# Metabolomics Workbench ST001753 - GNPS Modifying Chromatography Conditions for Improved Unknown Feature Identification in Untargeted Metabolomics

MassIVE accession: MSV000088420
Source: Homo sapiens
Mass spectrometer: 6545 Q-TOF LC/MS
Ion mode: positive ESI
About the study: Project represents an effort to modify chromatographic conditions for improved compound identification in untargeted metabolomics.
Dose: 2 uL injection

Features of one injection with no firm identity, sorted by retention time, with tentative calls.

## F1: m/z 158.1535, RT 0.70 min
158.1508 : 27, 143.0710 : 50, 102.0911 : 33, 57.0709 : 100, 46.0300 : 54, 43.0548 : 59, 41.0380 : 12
Ion formula probably C9H20NO+. The call may need more than this one scan.

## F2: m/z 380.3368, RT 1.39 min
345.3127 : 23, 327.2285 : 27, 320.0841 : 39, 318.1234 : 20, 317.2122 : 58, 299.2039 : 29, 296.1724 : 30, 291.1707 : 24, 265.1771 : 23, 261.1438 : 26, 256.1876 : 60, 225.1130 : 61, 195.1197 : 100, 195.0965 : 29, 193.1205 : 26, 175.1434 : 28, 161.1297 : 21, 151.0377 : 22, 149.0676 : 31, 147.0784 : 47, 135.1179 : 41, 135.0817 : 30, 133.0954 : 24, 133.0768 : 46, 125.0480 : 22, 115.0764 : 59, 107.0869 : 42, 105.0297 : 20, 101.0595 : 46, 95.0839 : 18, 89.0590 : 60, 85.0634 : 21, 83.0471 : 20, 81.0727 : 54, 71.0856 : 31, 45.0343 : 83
Ion formula probably C20H46NO5+. Much of the strong signal is not assigned to this ion.

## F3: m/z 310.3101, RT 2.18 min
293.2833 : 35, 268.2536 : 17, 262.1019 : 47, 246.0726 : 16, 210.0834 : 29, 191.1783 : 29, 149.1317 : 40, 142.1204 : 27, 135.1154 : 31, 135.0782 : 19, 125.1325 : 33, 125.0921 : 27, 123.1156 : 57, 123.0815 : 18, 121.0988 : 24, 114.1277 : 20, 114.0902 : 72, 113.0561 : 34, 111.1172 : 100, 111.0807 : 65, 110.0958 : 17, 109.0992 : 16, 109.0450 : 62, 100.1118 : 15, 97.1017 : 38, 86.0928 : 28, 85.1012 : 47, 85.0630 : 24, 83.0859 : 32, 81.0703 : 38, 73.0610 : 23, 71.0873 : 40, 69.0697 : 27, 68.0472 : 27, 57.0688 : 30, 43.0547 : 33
A weak lead: FA 20:1 amide, C20H39NO, [M+H]+.
Peak formulas, by exact mass: m/z 43.0547 C3H7+; m/z 57.0688 C4H9+; m/z 69.0697 C5H9+; m/z 81.0703 C6H9+; m/z 83.0859 C6H11+; m/z 85.1012 C6H13+; m/z 97.1017 C7H13+; m/z 100.1118 C6H14N+; m/z 110.0958 C7H12N+; m/z 111.0807 C7H11O+; m/z 111.1172 C8H15+; m/z 114.0902 C6H12NO+; m/z 114.1277 C7H16N+; m/z 123.1156 C9H15+; m/z 125.1325 C9H17+; m/z 149.1317 C11H17+; m/z 293.2833 C20H37O+ loss of NH3

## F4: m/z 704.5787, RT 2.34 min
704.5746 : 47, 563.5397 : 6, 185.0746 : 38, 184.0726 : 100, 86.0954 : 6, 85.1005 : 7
By mass alone: 86.0954 C5H12N+, 85.1005 C6H13+. Formula: undetermined. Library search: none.

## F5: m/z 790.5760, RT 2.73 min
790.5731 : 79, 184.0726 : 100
Ion formula probably C44H82NNaO7P+. Another ion of the same compound would help confirm this.

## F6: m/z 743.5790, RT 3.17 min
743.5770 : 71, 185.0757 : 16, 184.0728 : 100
Probably PC O-34:3, C42H80NO7P, as [M+H]+. What was isolated is the M+1 isotope of that ion.

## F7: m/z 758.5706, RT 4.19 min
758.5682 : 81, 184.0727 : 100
Probably PC 34:2, C42H80NO8P, as [M+H]+.
Peak formulas, by exact mass: m/z 184.0727 C5H15NO4P+; m/z 758.5682 C42H81NO8P+ (precursor)

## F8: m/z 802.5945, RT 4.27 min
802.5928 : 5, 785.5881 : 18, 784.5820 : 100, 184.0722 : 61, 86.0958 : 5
Ion C44H85NO9P+, likely [M+H]+ of C44H84NO9P; structure open. Class: Glycerophospholipids.
Peak formulas, by exact mass: m/z 86.0958 C5H12N+; m/z 184.0722 C5H15NO4P+; m/z 784.5820 C44H83NO8P+ loss of H2O; m/z 802.5928 C44H85NO9P+ (precursor)
